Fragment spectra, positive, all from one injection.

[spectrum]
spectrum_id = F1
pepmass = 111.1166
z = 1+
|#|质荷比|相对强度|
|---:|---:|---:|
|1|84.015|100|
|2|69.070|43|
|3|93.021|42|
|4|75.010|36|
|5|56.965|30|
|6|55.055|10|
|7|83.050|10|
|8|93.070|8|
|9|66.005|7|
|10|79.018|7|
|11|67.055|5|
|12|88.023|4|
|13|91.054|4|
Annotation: Ion formula probably C8H15+. This scan alone may not settle the call. Much of the strong signal is not assigned to this ion. tR 1.9 min.

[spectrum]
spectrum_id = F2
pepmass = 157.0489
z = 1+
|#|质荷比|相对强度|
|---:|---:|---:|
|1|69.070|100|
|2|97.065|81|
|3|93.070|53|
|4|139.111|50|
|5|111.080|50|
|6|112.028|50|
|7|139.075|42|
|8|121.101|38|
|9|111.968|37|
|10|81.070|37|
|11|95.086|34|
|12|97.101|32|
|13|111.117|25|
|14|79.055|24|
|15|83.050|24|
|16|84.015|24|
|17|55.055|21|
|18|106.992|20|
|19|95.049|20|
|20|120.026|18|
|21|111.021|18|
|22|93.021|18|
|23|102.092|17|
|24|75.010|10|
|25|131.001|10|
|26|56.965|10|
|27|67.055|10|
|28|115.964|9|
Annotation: Ion formula probably C7H9O4+. tR 1.9 min.

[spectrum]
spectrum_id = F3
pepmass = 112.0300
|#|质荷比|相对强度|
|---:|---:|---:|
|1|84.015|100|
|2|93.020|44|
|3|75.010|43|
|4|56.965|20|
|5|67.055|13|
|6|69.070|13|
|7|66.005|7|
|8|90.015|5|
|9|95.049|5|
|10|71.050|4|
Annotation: Unknown. tR 1.9 min.

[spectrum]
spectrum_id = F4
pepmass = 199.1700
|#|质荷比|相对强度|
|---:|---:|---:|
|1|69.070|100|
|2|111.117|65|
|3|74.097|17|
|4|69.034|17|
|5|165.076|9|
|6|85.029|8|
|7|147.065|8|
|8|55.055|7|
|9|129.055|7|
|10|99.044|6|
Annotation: C12H23O2+; most likely C12H22O2 as [M+H]+. No structure assigned. tR 1.9 min.
Peak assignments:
  111.117 C8H15+ loss of C4H8O2
  99.044 C5H7O2+
  85.029 C4H5O2+
  69.070 C5H9+
  69.034 C4H5O+
  55.055 C4H7+

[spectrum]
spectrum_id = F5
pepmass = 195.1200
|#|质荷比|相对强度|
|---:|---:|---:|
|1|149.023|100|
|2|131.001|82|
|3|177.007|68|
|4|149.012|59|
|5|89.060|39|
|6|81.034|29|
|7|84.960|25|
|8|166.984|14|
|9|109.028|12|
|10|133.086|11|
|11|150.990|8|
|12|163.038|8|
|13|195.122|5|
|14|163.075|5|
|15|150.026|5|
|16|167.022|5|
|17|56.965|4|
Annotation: Unassigned. tR 1.9 min.

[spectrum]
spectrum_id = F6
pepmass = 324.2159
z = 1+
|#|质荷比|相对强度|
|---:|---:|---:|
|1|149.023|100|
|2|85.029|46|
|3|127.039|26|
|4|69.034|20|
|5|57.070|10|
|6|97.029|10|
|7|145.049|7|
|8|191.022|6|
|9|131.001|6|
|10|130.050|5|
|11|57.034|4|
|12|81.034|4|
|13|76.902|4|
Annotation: C18H30NO4+; most likely C18H26O4 as [M+NH4]+. No structure assigned. Class: Benzene and substituted derivatives. tR 1.9 min.
Peak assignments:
  149.023 C8H5O3+
  145.049 C6H9O4+
  127.039 C6H7O3+
  97.029 C5H5O2+
  85.029 C4H5O2+
  81.034 C5H5O+
  69.034 C4H5O+
  57.070 C4H9+
  57.034 C3H5O+
Possible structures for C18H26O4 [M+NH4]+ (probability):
  Dipentyl phthalate, CCCCCOC(=O)c1ccccc1C(=O)OCCCCC 0.30
  other 0.70

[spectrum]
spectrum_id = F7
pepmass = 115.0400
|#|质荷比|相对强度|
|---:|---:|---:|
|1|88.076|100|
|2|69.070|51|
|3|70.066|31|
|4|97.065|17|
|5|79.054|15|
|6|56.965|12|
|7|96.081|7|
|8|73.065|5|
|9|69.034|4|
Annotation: No confident match or formula. tR 1.9 min.

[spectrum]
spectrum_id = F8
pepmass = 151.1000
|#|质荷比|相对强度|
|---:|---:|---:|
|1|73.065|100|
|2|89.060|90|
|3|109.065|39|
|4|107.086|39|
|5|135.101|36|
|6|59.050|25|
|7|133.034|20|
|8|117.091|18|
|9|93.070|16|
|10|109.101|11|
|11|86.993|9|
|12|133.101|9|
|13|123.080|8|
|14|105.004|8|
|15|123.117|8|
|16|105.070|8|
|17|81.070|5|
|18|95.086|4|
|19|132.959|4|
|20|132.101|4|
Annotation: Fragments with one fitting formula: 109.101 C8H13+, 107.086 C8H11+, 105.070 C8H9+, 93.070 C7H9+. tR 1.9 min.

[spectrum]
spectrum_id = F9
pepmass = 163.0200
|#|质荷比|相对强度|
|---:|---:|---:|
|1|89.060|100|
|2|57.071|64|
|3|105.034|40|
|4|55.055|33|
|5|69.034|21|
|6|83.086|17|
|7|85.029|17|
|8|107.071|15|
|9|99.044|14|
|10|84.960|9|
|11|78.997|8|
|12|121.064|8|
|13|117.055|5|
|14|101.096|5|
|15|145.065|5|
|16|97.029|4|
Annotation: Unassigned. tR 1.9 min.

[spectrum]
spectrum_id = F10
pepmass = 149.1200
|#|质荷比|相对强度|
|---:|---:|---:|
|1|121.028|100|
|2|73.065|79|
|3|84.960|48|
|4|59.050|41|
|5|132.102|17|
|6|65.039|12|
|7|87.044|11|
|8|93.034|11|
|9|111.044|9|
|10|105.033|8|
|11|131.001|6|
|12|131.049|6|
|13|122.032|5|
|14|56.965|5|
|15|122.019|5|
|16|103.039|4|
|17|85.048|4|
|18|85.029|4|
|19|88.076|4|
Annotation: Not annotated. tR 1.9 min.

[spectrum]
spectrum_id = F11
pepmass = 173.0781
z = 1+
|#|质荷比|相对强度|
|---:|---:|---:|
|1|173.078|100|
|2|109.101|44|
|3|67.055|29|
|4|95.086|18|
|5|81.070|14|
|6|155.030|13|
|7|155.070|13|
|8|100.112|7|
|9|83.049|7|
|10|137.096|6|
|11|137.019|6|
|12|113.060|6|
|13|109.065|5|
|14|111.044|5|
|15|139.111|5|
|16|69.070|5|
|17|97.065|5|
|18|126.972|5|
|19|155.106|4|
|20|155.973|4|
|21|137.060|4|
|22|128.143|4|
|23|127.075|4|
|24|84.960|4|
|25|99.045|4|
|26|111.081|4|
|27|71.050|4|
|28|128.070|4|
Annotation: Ion formula probably C6H14NaO4+. This scan alone may not settle the call. tR 1.9 min.

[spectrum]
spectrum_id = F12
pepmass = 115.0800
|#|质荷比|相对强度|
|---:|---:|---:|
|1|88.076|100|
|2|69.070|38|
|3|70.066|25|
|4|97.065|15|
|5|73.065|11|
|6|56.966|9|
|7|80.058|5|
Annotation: No confident match or formula. tR 2.0 min.

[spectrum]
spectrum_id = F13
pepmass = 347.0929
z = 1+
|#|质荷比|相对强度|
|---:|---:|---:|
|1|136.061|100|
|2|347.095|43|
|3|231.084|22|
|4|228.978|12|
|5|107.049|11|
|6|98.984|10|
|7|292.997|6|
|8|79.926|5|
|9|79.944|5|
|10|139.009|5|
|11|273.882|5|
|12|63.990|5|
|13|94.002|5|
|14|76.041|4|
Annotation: The ion is C12H20NaO10+. This ion alone may not settle the call. Much of the strong signal is not assigned to this ion. tR 2.0 min.

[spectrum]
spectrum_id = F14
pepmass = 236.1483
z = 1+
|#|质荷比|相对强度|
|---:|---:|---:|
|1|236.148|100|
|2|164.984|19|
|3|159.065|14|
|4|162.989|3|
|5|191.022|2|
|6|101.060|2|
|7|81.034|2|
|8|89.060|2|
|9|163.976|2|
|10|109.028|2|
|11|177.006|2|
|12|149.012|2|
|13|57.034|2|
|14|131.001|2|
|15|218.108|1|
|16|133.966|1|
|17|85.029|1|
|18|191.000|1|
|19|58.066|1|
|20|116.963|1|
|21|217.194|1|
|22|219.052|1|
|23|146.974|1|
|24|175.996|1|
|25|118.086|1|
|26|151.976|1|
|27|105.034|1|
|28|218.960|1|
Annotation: Ion formula probably C10H22NO5+. This scan alone may not settle the call. tR 2.0 min.

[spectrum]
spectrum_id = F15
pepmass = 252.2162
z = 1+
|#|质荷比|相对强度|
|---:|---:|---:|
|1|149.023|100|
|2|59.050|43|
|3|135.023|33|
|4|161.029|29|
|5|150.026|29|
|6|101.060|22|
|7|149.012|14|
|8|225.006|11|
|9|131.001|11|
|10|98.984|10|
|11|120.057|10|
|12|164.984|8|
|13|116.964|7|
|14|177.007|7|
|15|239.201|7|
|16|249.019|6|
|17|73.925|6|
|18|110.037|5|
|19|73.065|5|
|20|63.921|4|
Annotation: Not annotated. tR 2.0 min.

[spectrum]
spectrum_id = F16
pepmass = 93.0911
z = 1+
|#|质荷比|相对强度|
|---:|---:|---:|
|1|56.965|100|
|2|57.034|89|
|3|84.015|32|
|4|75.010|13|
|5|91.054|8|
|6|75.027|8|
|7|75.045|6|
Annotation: Not annotated. tR 2.0 min.

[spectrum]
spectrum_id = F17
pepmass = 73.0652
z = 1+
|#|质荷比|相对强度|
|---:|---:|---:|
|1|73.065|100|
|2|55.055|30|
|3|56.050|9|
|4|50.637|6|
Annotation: The ion is C4H9O+. Class: Organooxygen compounds. May be an in-source fragment. tR 2.0 min.
Peak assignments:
  73.065 C4H9O+ precursor
  55.055 C4H7+ loss of H2O

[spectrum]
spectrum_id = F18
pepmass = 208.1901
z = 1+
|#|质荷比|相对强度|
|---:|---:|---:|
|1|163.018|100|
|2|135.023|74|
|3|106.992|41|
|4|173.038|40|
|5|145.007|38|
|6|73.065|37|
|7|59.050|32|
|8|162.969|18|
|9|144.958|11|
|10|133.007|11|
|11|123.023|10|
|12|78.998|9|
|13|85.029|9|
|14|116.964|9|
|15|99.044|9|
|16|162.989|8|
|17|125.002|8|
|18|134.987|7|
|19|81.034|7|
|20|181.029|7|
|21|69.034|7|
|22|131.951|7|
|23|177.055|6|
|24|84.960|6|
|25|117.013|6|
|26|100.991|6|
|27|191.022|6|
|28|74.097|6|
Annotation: Ion formula probably C10H26NO3+. This scan alone may not settle the call. Much of the strong signal is not assigned to this ion. tR 2.0 min.

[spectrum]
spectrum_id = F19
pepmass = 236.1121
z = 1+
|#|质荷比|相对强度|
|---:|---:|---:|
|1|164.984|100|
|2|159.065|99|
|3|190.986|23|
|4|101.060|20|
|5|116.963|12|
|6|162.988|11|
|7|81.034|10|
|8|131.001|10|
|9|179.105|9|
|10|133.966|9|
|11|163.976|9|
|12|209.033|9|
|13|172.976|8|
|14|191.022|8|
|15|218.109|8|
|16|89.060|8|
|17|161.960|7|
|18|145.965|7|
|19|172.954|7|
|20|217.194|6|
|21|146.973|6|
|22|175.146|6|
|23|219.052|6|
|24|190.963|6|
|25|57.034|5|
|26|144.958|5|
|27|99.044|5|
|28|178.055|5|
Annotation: Ion formula probably C9H18NO6+. tR 2.0 min.

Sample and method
Listed for the study as a whole: Bacteria, Fungi
MS platform: Q Exactive Plus
Material: building material coupon swab
Setting: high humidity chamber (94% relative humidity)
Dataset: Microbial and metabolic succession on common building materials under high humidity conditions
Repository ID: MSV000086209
